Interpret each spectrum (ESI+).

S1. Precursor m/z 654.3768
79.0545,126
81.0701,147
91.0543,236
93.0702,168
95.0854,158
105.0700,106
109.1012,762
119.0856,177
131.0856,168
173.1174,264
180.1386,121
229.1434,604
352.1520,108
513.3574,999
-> Precursor loses C2H8NO4P to 513.3574. Tentative formulas, best first: C34H57NO9P+ (score 0.65, explains 100%); C41H52NO6+ (score 0.31, explains 96%). Top candidate: [M+H]+ of C34H56NO9P. Assuming C34H57NO9P+: fragment formulas: 352.1520 C14H27NO7P+, 229.1434 C12H21O4+, 180.1386 C11H18NO+, 173.1174 C9H17O3+, 131.0856 C10H11+, 119.0856 C9H11+, 109.1012 C8H13+, 105.0700 C8H9+, 95.0854 C7H11+, 93.0702 C7H9+, 91.0543 C7H7+, 81.0701 C6H9+, 79.0545 C6H7+. tR 621 s.

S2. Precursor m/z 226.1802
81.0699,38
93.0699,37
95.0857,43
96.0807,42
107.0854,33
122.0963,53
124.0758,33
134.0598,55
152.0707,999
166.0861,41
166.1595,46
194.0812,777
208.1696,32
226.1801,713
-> Ion formula probably C13H24NO2+. The call may need more than this one scan. Some main peaks are unassigned, so the spectrum may be mixed. tR 266 s.

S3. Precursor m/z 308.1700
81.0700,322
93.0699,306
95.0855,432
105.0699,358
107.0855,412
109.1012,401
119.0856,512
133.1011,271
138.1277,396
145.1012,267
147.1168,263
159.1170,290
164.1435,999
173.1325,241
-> Tentative formulas, best first: C13H26NO7+ (score 0.76, explains 91%). Assuming C13H26NO7+: assigned ions: 164.1435 C11H18N+, 159.1170 C12H15+, 147.1168 C11H15+, 119.0856 C9H11+, 109.1012 C8H13+, 107.0855 C8H11+, 105.0699 C8H9+, 95.0855 C7H11+, 93.0699 C7H9+, 81.0700 C6H9+. tR 353 s.

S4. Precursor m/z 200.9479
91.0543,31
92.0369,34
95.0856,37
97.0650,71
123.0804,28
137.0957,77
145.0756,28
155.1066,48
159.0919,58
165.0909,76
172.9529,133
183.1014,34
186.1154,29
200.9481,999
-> Precursor loses CO to 172.9529. tR 269 s.

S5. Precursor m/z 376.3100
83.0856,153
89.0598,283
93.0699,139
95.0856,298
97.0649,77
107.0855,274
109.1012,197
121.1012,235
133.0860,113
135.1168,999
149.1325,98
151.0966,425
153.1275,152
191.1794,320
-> Low-mass fragments fit 153.1275 C10H17O+, 151.0966 C6H15O4+, 149.1325 C11H17+, 135.1168 C10H15+, 121.1012 C9H13+, 109.1012 C8H13+, 107.0855 C8H11+, 97.0649 C6H9O+, 95.0856 C7H11+, 93.0699 C7H9+, 89.0598 C4H9O2+, 83.0856 C6H11+. tR 581 s.

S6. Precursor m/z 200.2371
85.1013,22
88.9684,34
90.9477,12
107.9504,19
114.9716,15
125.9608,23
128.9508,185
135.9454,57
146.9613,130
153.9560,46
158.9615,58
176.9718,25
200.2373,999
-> Ion formula probably C13H30N+. The call may need more than this one scan. tR 555 s.

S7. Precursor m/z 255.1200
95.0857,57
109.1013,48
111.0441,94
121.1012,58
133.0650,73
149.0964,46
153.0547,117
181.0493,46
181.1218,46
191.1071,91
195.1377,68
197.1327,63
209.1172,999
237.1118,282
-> Low-mass fragments fit 95.0857 C7H11+. tR 555 s.

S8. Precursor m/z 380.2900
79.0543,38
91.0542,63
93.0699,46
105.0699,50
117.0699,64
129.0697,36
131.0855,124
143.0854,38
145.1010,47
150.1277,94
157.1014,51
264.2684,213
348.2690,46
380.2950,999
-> Tentative formulas, best first: C21H38N3O3+ (score 0.73, explains 95%). Top candidate: [M+H]+ of C21H37N3O3. Assuming C21H38N3O3+: peaks explained: 264.2684 C18H34N+, 157.1014 C12H13+, 150.1277 C10H16N+, 143.0854 C11H11+, 131.0855 C10H11+, 129.0697 C10H9+, 117.0699 C9H9+, 105.0699 C8H9+, 93.0699 C7H9+, 91.0542 C7H7+, 79.0543 C6H7+. tR 578 s.

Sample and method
Source given for the study: environmental samples
MS platform: Q Exactive
Preparation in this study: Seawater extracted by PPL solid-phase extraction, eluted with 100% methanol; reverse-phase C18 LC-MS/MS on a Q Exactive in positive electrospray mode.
This injection: method: C18 reverse phase, positive ESI, Q Exactive; material: seawater dissolved organic matter; latitude and longitude as deposited: 34.85 N, 121.59 W; extract: PPL solid-phase extraction, methanol elution
Dataset: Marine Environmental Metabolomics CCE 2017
